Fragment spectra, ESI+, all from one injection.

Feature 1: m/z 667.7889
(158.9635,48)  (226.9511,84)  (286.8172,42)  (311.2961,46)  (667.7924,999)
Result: Likely inorganic or metal-containing ion. RT = 10.4 min

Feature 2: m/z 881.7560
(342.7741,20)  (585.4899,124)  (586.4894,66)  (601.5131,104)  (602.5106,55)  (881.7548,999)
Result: Tentative composition C57H101O6+. RT = 10.0 min

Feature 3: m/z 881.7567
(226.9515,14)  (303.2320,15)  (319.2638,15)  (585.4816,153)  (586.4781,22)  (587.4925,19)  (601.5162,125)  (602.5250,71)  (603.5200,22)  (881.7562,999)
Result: Tentative composition C55H102NaO6+. RT = 10.3 min

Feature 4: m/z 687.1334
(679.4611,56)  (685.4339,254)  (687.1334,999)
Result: Likely inorganic or metal-containing ion. A better scan would help confirm this. RT = 10.6 min

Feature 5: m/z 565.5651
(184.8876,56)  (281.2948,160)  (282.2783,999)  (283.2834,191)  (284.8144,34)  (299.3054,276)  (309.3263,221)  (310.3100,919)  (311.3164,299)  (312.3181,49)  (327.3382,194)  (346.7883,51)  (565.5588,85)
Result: Likely N-[2-(hexadecanoylamino)ethyl]octadecanamide, CCCCCCCCCCCCCCCCCC(=O)NCCNC(=O)CCCCCCCCCCCCCCC or a close isomer (C36H72N2O2, [M+H]+). Likely class: Fatty Acyls. RT = 9.4 min.
Possible structures for C36H72N2O2 [M+H]+ (probability): N-[2-(hexadecanoylamino)ethyl]octadecanamide, CCCCCCCCCCCCCCCCCC(=O)NCCNC(=O)CCCCCCCCCCCCCCC: 0.73; other: 0.27
Peak assignments: 281.2948 C18H37N2+; 282.2783 C18H36NO+; 299.3054 C18H39N2O+; 309.3263 C20H41N2+; 310.3100 C20H40NO+; 327.3382 C20H43N2O+

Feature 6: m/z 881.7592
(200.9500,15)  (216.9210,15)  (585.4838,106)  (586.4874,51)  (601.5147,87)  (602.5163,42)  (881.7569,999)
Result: Tentative composition C55H102NaO6+. Likely class: Glycerolipids. RT = 10.4 min.
Peak assignments: 585.4838 C36H66NaO4+; 601.5147 C37H70NaO4+; 881.7569 C55H102NaO6+ (precursor)

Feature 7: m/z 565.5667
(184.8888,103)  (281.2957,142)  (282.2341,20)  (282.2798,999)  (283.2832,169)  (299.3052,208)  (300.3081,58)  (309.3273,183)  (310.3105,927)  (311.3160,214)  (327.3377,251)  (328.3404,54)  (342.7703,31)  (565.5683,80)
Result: Likely N-[2-(hexadecanoylamino)ethyl]octadecanamide, CCCCCCCCCCCCCCCCCC(=O)NCCNC(=O)CCCCCCCCCCCCCCC or a close isomer (C36H72N2O2, [M+H]+). Likely class: Fatty Acyls. RT = 9.4 min.
Possible structures for C36H72N2O2 [M+H]+ (probability): N-[2-(hexadecanoylamino)ethyl]octadecanamide, CCCCCCCCCCCCCCCCCC(=O)NCCNC(=O)CCCCCCCCCCCCCCC: 0.73; other: 0.27
Peak assignments: 281.2957 C18H37N2+; 282.2798 C18H36NO+; 299.3052 C18H39N2O+; 309.3273 C20H41N2+; 310.3105 C20H40NO+; 327.3377 C20H43N2O+; 565.5683 C36H73N2O2+ (precursor)

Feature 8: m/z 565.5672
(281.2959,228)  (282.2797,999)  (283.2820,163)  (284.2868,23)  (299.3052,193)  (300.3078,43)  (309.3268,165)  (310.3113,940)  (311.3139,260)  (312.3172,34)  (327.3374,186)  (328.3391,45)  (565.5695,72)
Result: Likely N-[2-(hexadecanoylamino)ethyl]octadecanamide, CCCCCCCCCCCCCCCCCC(=O)NCCNC(=O)CCCCCCCCCCCCCCC or a close isomer (C36H72N2O2, [M+H]+). Likely class: Fatty Acyls. RT = 9.5 min.
Possible structures for C36H72N2O2 [M+H]+ (probability): N-[2-(hexadecanoylamino)ethyl]octadecanamide, CCCCCCCCCCCCCCCCCC(=O)NCCNC(=O)CCCCCCCCCCCCCCC: 0.73; other: 0.27
Peak assignments: 281.2959 C18H37N2+; 282.2797 C18H36NO+; 299.3052 C18H39N2O+; 309.3268 C20H41N2+; 310.3113 C20H40NO+; 327.3374 C20H43N2O+; 565.5695 C36H73N2O2+ (precursor)

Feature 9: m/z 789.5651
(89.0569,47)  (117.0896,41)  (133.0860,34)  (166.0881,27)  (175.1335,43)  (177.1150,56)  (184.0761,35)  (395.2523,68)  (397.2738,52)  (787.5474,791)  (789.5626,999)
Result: Tentative composition C48H78NaO7+. RT = 8.4 min

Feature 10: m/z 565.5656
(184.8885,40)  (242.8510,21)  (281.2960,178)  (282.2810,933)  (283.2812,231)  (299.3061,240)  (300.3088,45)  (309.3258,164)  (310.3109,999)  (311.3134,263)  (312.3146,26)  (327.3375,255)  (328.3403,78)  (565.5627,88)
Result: Likely N-[2-(hexadecanoylamino)ethyl]octadecanamide, CCCCCCCCCCCCCCCCCC(=O)NCCNC(=O)CCCCCCCCCCCCCCC or a close isomer (C36H72N2O2, [M+H]+). Likely class: Fatty Acyls. RT = 9.4 min.
Possible structures for C36H72N2O2 [M+H]+ (probability): N-[2-(hexadecanoylamino)ethyl]octadecanamide, CCCCCCCCCCCCCCCCCC(=O)NCCNC(=O)CCCCCCCCCCCCCCC: 0.73; other: 0.27
Peak assignments: 281.2960 C18H37N2+; 299.3061 C18H39N2O+; 309.3258 C20H41N2+; 310.3109 C20H40NO+; 327.3375 C20H43N2O+; 565.5627 C36H73N2O2+ (precursor)

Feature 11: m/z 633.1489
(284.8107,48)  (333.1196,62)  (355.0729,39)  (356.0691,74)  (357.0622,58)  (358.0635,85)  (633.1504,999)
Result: Likely siloxane background ion. A better scan would help confirm this. RT = 8.8 min

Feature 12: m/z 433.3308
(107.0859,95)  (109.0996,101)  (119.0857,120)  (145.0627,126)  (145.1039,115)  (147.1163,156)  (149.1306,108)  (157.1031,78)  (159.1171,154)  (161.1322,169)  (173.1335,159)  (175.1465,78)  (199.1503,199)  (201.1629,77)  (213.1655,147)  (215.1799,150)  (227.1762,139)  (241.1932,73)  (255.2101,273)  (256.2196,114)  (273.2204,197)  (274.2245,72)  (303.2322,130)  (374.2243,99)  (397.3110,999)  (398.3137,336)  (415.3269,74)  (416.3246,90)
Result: Likely trihydroxycholestanoic acid, CC(CCCC(C)C1CCC2C3C(O)CC4CC(O)CCC4(C)C3CC(O)C12C)C(=O)O or a close isomer (C27H46O5, [M+H-H2O]+). Likely class: Steroids and steroid derivatives. RT = 6.5 min.
Possible structures (probability): trihydroxycholestanoic acid, CC(CCCC(C)C1CCC2C3C(O)CC4CC(O)CCC4(C)C3CC(O)C12C)C(=O)O as [M+H-H2O]+: 0.13; 3beta,7alpha-Dihydroxy-5-cholestenoate, CC(CCCC(C)C1CCC2C3C(O)C=C4CC(O)CCC4(C)C3CCC12C)C(=O)O as [M+H]+: 0.04; 3beta,4beta-dihydroxycholest-5-en-26-oate, CC(CCCC(C)C1CCC2C3CC=C4C(O)C(O)CCC4(C)C3CCC12C)C(=O)O as [M+H]+: 0.04; other: 0.79
Peak assignments: 107.0859 C8H11+; 119.0857 C9H11+; 147.1163 C11H15+; 159.1171 C12H15+; 161.1322 C12H17+; 201.1629 C15H21+; 215.1799 C16H23+; 255.2101 C19H27+; 256.2196 C19H28+•; 273.2204 C19H29O+; 303.2322 C20H31O2+; 397.3110 C27H41O2+ (loss of 2 H2O)

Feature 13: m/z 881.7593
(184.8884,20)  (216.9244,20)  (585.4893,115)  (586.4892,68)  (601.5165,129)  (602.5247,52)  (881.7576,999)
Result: Tentative composition C55H102NaO6+. RT = 10.0 min.
Peak assignments: 585.4893 C38H65O4+; 881.7576 C55H102NaO6+ (precursor)

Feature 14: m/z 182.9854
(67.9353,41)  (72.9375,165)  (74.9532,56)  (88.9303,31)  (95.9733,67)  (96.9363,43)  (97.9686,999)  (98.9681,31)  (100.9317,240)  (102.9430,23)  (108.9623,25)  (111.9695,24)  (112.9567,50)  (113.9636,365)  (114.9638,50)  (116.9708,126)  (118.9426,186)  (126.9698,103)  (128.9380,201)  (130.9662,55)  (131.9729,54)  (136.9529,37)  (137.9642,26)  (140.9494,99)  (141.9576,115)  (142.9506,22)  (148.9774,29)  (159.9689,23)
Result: Likely inorganic or metal-containing ion. RT = 12.3 min

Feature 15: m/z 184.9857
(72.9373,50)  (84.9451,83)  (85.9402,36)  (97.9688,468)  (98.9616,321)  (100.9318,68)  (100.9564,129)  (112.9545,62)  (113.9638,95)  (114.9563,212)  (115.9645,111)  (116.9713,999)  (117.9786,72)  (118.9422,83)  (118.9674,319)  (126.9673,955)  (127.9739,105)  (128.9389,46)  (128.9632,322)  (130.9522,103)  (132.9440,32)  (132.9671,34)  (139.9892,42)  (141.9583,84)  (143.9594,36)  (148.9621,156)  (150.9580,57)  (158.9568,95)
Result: Likely inorganic or metal-containing ion. RT = 12.2 min

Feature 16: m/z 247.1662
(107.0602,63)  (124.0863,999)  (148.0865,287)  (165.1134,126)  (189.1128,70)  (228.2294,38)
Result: Tentative composition C12H19N6+. RT = 12.1 min.
Peak assignments: 107.0602 C6H7N2+; 124.0863 C6H10N3+; 148.0865 C8H10N3+ (loss of C4H9N3); 165.1134 C8H13N4+ (loss of C4H6N2); 189.1128 C10H13N4+ (loss of C2H6N2)

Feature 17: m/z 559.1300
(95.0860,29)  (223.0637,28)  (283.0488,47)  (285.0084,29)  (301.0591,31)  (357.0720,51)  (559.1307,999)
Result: Likely siloxane background ion. A better scan would help confirm this. RT = 8.2 min

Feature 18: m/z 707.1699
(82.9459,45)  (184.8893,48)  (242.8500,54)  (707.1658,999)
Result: Likely siloxane background ion. A better scan would help confirm this. RT = 9.3 min

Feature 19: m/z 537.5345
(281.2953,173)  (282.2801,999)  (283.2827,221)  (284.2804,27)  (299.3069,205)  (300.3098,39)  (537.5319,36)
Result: [M+H]+ of C34H68N2O2; a weak lead is N-[2-(hexadecanoylamino)ethyl]hexadecanamide, CCCCCCCCCCCCCCCC(=O)NCCNC(=O)CCCCCCCCCCCCCCC or something close to it. RT = 11.3 min.
Possible structures for C34H68N2O2 [M+H]+ (probability): N-[2-(hexadecanoylamino)ethyl]hexadecanamide, CCCCCCCCCCCCCCCC(=O)NCCNC(=O)CCCCCCCCCCCCCCC: 0.68; other: 0.32
Peak assignments: 281.2953 C18H37N2+; 282.2801 C18H36NO+; 299.3069 C18H39N2O+; 537.5319 C34H69N2O2+ (precursor)

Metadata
Species: Homo sapiens
Instrument: maXis
Preparation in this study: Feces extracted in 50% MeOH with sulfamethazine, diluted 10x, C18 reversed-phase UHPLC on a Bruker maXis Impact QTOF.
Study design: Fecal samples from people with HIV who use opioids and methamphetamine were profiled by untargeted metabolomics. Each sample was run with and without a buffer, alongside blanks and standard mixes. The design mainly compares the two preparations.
Sample: clinical group: HIV infection with opioid and methamphetamine addiction; material: feces; treatment: no buffer; extract: 50% methanol; method: C18 RP-UHPLC, Bruker maXis Impact
Project: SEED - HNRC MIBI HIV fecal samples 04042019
Tags: CMI, SEED, HIV, fecal, Human
